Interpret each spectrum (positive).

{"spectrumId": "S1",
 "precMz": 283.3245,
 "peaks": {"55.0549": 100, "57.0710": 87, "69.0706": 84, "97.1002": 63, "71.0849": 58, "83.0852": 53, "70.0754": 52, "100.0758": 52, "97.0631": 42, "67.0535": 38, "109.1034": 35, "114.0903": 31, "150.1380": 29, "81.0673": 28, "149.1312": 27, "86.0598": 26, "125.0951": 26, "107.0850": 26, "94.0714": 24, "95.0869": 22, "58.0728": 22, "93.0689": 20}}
By mass alone: 83.0852 C6H11+, 71.0849 C5H11+, 69.0706 C5H9+, 57.0710 C4H9+, 55.0549 C4H7+. It comes off at 27.6 min.

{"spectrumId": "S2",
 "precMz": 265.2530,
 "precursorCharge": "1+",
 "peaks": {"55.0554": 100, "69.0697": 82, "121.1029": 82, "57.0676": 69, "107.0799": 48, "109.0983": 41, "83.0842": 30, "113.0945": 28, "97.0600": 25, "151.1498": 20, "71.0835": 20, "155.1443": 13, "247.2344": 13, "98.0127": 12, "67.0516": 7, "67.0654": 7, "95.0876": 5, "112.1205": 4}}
C18H33O+; most likely C18H32O as [M+H]+. No structure assigned. It comes off at 27.7 min.

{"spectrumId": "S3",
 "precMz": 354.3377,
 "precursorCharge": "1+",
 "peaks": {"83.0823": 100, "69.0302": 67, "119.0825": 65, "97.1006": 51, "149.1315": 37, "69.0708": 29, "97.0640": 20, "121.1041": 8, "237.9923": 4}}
Best ion formula, uncertain: C22H44NO2+. Much of the strong signal is not assigned to this ion. It comes off at 27.7 min.

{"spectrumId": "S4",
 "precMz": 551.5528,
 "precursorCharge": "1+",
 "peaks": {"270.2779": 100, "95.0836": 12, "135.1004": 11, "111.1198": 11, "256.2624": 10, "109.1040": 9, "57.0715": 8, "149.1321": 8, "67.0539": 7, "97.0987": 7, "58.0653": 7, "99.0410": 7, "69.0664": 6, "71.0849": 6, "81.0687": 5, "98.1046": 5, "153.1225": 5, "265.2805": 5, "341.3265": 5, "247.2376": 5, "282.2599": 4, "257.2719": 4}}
C35H71N2O2+; most likely C35H70N2O2 as [M+H]+. No structure assigned. This scan alone may not settle the call. It comes off at 27.8 min.
Possible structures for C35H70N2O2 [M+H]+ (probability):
0.20 N-[(heptadecanoylamino)methyl]heptadecanamide, CCCCCCCCCCCCCCCCC(=O)NCNC(=O)CCCCCCCCCCCCCCCC
0.80 not listed

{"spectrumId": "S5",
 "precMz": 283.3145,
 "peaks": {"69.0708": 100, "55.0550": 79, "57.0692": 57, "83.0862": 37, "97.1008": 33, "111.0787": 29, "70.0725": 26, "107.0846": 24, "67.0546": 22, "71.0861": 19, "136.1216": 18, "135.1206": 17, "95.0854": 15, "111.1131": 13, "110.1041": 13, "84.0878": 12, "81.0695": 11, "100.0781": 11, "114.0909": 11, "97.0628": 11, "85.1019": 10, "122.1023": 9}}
By mass alone: 85.1019 C6H13+, 83.0862 C6H11+, 71.0861 C5H11+, 69.0708 C5H9+, 57.0692 C4H9+, 55.0550 C4H7+. Tentative formulas, best first: C18H39N2+, score 0.08. It comes off at 27.8 min.

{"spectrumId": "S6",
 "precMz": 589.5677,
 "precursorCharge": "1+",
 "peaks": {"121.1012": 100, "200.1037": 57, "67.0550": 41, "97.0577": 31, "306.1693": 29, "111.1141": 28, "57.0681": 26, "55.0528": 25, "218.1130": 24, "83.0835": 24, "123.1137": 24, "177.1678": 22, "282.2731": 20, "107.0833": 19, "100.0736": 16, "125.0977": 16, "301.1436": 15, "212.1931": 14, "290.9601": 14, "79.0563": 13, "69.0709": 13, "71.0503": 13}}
By mass alone: 69.0709 C5H9+, 67.0550 C5H7+, 57.0681 C4H9+, 55.0528 C4H7+. It comes off at 27.8 min.

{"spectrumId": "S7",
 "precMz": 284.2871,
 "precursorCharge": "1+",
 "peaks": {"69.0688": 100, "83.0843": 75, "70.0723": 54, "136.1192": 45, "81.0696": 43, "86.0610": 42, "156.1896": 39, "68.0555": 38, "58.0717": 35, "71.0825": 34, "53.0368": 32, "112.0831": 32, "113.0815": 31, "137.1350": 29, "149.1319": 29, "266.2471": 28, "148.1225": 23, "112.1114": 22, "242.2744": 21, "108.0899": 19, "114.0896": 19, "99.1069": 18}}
Losses from the precursor: C2H2O to 242.2744. By mass alone: 83.0843 C6H11+, 69.0688 C5H9+. It comes off at 27.8 min.

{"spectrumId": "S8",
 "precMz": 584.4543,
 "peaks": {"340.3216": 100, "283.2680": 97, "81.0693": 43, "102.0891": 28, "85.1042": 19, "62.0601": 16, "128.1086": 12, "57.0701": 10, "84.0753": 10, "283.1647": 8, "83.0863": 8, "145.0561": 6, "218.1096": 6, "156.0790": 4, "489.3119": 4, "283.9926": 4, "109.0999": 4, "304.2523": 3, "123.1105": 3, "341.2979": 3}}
Best ion formula, uncertain: C33H62NO7+. It comes off at 27.8 min.

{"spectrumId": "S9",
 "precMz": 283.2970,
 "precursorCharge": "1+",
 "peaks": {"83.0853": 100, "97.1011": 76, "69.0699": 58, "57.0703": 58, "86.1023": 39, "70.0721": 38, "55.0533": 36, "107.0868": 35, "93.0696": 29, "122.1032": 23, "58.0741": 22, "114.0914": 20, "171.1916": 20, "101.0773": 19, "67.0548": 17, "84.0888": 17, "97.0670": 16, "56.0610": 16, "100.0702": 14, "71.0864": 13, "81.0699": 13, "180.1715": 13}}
By mass alone: 97.1011 C7H13+, 83.0853 C6H11+, 71.0864 C5H11+, 69.0699 C5H9+, 57.0703 C4H9+, 55.0533 C4H7+. It comes off at 27.9 min.

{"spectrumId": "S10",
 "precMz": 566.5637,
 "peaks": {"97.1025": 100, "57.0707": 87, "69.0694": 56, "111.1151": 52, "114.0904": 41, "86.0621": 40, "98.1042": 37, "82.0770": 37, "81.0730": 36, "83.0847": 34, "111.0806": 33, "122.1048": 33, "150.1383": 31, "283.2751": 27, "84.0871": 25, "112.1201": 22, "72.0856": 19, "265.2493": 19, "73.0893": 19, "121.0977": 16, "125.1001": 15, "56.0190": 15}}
Tentative formulas, best first: C40H72N+, score 0.54. Under C40H72N+: assigned ions: 111.1151 C8H15+, 97.1025 C7H13+, 69.0694 C5H9+, 57.0707 C4H9+. It comes off at 27.9 min.

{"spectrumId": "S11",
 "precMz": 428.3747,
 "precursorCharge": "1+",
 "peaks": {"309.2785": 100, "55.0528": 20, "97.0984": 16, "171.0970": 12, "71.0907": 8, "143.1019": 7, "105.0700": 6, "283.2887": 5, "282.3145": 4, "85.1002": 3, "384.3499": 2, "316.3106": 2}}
Peaks explained: 309.2785 C20H37O2+, 105.0700 C8H9+, 55.0528 C4H7+. Best ion formula, uncertain: C25H50NO4+. It comes off at 27.9 min.

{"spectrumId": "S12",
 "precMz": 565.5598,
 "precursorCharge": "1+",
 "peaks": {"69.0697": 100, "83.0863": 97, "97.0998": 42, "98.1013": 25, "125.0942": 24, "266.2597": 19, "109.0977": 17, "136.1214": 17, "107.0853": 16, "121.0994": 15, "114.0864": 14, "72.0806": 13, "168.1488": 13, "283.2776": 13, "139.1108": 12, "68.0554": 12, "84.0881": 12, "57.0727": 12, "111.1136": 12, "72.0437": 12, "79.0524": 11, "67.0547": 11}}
By mass alone: 97.0998 C7H13+, 83.0863 C6H11+, 72.0806 C4H10N+, 72.0437 C3H6NO+, 69.0697 C5H9+. It comes off at 27.9 min.

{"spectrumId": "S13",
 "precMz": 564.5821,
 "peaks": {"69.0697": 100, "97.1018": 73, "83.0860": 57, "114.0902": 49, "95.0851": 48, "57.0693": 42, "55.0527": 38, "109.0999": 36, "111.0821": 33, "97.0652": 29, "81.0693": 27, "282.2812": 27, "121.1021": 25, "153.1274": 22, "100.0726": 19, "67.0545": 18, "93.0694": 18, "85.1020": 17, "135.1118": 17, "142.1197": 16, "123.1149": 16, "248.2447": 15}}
By mass alone: 121.1021 C9H13+, 111.0821 C7H11O+, 97.1018 C7H13+, 85.1020 C6H13+, 83.0860 C6H11+, 69.0697 C5H9+, 57.0693 C4H9+, 55.0527 C4H7+. Tentative formulas, best first: C36H74N3O+, score 0.10. It comes off at 27.9 min.

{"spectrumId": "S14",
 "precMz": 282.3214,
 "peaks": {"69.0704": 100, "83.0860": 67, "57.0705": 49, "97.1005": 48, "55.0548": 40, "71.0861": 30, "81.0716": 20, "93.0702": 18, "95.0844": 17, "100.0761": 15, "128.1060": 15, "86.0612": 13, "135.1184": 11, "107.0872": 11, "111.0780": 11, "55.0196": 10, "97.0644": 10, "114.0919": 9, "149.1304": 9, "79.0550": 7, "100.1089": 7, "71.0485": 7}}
By mass alone: 81.0716 C6H9+, 79.0550 C6H7+, 71.0861 C5H11+, 69.0704 C5H9+, 57.0705 C4H9+, 55.0548 C4H7+, 55.0196 C3H3O+. It comes off at 27.9 min.

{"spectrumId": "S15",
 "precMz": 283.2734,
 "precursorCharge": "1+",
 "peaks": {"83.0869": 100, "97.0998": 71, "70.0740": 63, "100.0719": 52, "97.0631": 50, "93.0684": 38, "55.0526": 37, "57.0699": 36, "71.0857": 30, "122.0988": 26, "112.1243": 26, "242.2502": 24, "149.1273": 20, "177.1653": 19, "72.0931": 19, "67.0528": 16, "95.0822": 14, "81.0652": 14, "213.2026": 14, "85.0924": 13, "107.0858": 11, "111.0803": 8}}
By mass alone: 97.0998 C7H13+, 83.0869 C6H11+, 71.0857 C5H11+, 57.0699 C4H9+, 55.0526 C4H7+. It comes off at 27.9 min.

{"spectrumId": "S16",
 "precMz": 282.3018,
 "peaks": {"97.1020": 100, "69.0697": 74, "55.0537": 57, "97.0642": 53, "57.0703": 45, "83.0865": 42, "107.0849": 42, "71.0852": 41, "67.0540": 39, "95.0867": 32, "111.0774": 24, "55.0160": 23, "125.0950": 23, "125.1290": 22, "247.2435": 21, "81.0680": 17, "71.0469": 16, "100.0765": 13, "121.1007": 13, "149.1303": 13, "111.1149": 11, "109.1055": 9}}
By mass alone: 71.0852 C5H11+, 69.0697 C5H9+, 57.0703 C4H9+, 55.0537 C4H7+, 55.0160 C3H3O+. It comes off at 28.0 min.

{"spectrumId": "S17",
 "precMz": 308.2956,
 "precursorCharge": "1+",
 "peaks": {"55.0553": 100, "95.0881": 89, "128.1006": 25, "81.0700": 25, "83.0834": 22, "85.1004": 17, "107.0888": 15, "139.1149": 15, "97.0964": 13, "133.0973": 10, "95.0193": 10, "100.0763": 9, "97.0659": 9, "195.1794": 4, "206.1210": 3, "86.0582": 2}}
Ion formula C20H38NO+; adduct and structure open. Much of the strong signal is not assigned to this ion. It comes off at 28.0 min.

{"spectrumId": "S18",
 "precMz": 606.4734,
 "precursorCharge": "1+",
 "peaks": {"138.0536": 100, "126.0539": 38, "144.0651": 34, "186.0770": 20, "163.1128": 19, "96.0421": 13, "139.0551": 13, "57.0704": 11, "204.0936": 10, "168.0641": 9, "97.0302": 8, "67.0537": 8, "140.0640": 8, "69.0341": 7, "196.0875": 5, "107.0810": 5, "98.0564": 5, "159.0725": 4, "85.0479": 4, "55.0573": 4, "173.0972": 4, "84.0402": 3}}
Assigned ions: 144.0651 C6H10NO3+, 138.0536 C7H8NO2+, 126.0539 C6H8NO2+. Best ion formula, uncertain: C36H64NO6+. It comes off at 28.0 min.

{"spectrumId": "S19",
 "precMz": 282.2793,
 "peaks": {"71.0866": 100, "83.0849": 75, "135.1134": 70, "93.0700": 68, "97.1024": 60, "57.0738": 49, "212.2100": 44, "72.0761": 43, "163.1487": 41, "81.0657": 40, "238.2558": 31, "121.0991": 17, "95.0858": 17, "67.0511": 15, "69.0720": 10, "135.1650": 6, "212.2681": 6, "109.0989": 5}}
C18H36NO+; most likely C18H35NO as [M+H]+. No structure assigned. It comes off at 28.0 min.
Possible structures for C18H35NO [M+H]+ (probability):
0.05 amylamine-C13:1, C=CCCCCCCCCCCC(=O)NCCCCC
0.95 not listed

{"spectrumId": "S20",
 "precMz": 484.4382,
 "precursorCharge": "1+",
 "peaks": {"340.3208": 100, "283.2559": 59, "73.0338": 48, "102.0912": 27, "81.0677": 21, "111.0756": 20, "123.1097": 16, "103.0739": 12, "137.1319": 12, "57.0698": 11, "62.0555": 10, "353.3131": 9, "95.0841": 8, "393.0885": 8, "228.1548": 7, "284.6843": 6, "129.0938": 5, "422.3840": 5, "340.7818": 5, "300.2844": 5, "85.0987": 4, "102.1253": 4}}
Peaks explained: 340.3208 C21H42NO2+, 102.0912 C5H12NO+. Best ion formula, uncertain: C29H58NO4+. Much of the strong signal is not assigned to this ion. It comes off at 28.1 min.

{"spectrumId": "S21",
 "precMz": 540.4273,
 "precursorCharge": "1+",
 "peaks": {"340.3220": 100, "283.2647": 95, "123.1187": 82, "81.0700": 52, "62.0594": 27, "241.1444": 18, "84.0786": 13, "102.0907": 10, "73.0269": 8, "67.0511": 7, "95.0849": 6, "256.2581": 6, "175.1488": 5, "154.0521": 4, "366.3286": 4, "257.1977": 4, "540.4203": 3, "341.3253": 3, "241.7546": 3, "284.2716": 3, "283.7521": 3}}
Assigned ions: 340.3220 C21H42NO2+, 283.2647 C18H35O2+, 123.1187 C9H15+, 81.0700 C6H9+. C31H58NO6+; most likely C31H57NO6 as [M+H]+. No structure assigned. It comes off at 28.1 min.
Possible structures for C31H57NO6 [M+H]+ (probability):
0.18 CCCCCCCCCCCCCCCC(=O)OCCN1C(C)(C)CC(OC(=O)CCC(=O)O)CC1(C)C (in silico)
0.82 not listed

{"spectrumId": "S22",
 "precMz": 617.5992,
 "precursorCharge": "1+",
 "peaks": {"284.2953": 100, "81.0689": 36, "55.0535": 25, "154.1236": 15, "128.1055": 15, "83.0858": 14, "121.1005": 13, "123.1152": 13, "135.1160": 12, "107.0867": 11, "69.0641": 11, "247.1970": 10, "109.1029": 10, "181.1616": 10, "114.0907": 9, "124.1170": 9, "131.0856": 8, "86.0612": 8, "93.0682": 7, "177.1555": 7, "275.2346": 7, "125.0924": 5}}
By mass alone: 109.1029 C8H13+, 107.0867 C8H11+, 86.0612 C4H8NO+, 83.0858 C6H11+, 55.0535 C4H7+. Tentative formulas, best first: C40H77N2O2+, score 0.45. It comes off at 28.1 min.

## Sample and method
Sample origin: Streptomyces sp.
Acquired on: 6530A Q-TOF LC/MS
Strain: CC228A
Latitude and longitude as deposited: 26.59 N, 102.03 W
Data set: Mexican Actinobacterial Isolates
Tags: Streptomyces, Nocardia, Natural products
Repository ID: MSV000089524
